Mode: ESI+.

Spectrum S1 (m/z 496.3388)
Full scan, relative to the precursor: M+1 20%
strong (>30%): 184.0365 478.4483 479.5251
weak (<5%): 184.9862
Ion formula probably C24H51NO7P+. This scan alone may not settle the call. Much of the strong signal is not assigned to this ion. Eluted at 89.5 min. CE 35.

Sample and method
Listed for the study as a whole: Petroselinum crispum, blank sample
MS platform: LTQ-FT (Thermo Fisher Scientific)
This injection: tissue: root; organism: Petroselinum crispum; treatment: cultivation shelf grown, 34S labeled; cultivar: Paramount
Title: LC-MS analysis of parsley
Accession: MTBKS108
